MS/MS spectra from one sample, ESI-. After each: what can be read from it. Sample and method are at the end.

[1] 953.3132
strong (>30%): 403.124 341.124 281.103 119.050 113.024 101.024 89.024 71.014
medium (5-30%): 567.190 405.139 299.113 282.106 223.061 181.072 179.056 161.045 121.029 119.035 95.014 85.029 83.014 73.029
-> By mass alone: 121.029 C7H5O2-, 119.050 C8H7O-, 119.035 C4H7O4-, 113.024 C5H5O3-, 101.024 C4H5O3-, 95.014 C5H3O2-, 89.024 C3H5O3-, 85.029 C4H5O2-, 83.014 C4H3O2-, 73.029 C3H5O2-, 71.014 C3H3O2-. Possible markers: 113.024 (hexuronic acid or hexose fragment), 89.024 (lactate). Energy setting: 27.5.

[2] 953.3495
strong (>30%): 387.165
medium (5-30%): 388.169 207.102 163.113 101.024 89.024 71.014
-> By mass alone: 101.024 C4H5O3-, 89.024 C3H5O3-, 71.014 C3H3O2-. Energy setting: 27.5.

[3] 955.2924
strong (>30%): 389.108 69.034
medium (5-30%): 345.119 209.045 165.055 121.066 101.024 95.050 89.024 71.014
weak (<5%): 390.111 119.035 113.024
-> By mass alone: 121.066 C8H9O-, 101.024 C4H5O3-, 95.050 C6H7O-, 89.024 C3H5O3-, 71.014 C3H3O2-, 69.034 C4H5O-. Energy setting: 27.5.

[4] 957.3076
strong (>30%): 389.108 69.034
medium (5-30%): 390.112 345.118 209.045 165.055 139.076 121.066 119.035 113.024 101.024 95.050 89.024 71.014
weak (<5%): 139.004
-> By mass alone: 121.066 C8H9O-, 113.024 C5H5O3-, 101.024 C4H5O3-, 95.050 C6H7O-, 89.024 C3H5O3-, 71.014 C3H3O2-, 69.034 C4H5O-. Energy setting: 27.5.

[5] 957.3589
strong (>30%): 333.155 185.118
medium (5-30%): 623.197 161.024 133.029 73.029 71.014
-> By mass alone: 73.029 C3H5O2-, 71.014 C3H3O2-. Energy setting: 27.5.

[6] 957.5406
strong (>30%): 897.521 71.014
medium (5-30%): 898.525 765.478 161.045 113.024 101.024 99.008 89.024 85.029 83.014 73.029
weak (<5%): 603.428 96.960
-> Precursor loses C2H4O2 to 897.521. By mass alone: 113.024 C5H5O3-, 101.024 C4H5O3-, 99.008 C4H3O3-, 89.024 C3H5O3-, 85.029 C4H5O2-, 83.014 C4H3O2-, 73.029 C3H5O2-, 71.014 C3H3O2-. Possible markers: 113.024 (hexuronic acid or hexose fragment). Energy setting: 27.5.

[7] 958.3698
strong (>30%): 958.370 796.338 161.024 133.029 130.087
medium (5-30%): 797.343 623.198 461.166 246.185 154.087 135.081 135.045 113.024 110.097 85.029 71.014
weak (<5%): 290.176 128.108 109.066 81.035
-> By mass alone: 130.087 C6H12NO2-, 113.024 C5H5O3-, 110.097 C7H12N-, 85.029 C4H5O2-, 71.014 C3H3O2-. Possible markers: 113.024 (hexuronic acid or hexose fragment). Energy setting: 27.5.

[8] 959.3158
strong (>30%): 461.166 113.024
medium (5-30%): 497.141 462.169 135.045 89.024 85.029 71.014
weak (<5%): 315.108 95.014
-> By mass alone: 113.024 C5H5O3-, 89.024 C3H5O3-, 85.029 C4H5O2-, 71.014 C3H3O2-. Possible markers: 113.024 (hexuronic acid or hexose fragment). Energy setting: 27.5.

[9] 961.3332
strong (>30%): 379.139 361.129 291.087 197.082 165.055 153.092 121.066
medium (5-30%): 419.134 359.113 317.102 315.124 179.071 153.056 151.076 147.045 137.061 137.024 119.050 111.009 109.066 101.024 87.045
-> By mass alone: 153.056 C8H9O3-, 137.024 C7H5O3-, 121.066 C8H9O-, 119.050 C8H7O-, 111.009 C5H3O3-, 109.066 C7H9O-, 101.024 C4H5O3-, 87.045 C4H7O2-. Energy setting: 27.5.

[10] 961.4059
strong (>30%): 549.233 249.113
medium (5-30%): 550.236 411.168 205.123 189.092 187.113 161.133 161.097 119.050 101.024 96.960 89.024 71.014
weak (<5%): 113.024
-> By mass alone: 101.024 C4H5O3-, 89.024 C3H5O3-, 71.014 C3H3O2-. Energy setting: 27.5.

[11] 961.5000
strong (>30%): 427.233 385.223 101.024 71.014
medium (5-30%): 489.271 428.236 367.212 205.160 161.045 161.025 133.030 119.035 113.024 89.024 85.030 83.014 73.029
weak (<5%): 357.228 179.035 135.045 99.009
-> Best ion formula, uncertain: C47H77O20-. Energy setting: 27.5.

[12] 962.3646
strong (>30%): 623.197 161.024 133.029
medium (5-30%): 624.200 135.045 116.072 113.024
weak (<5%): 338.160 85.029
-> By mass alone: 116.072 C5H10NO2-, 113.024 C5H5O3-. Energy setting: 27.5.

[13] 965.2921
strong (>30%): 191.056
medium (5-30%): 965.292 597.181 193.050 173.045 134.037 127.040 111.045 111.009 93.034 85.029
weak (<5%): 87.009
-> By mass alone: 127.040 C6H7O3-, 111.045 C6H7O2-, 111.009 C5H3O3-, 93.034 C6H5O-, 85.029 C4H5O2-. Possible markers: 93.034 (phenolate). Energy setting: 27.5.

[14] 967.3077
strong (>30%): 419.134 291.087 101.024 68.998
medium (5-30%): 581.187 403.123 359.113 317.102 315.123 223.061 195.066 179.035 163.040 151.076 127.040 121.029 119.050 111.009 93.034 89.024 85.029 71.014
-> Best ion formula, uncertain: C44H55O24-. (p = 0.75). Energy setting: 27.5.
Peaks: m/z 223.061 C11H11O5-; m/z 195.066 C10H11O4-; m/z 179.035 C9H7O4-; m/z 163.040 C9H7O3-; m/z 151.076 C9H11O2-; m/z 127.040 C6H7O3-; m/z 121.029 C7H5O2-; m/z 119.050 C8H7O-; m/z 111.009 C5H3O3-; m/z 101.024 C4H5O3-; m/z 93.034 C6H5O-; m/z 89.024 C3H5O3-; m/z 85.029 C4H5O2-; m/z 71.014 C3H3O2-; m/z 68.998 C3HO2-

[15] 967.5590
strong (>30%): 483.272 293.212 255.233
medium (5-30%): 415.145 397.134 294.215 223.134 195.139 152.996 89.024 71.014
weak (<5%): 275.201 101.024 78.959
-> By mass alone: 89.024 C3H5O3-, 71.014 C3H3O2-. Energy setting: 27.5.

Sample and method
Species named by the depositors: Osmanthus fragrans
Acquired on: Q Exactive
Study: Reference metabolome of Osmanthus fragrans, several tissues, redundant spectra removed
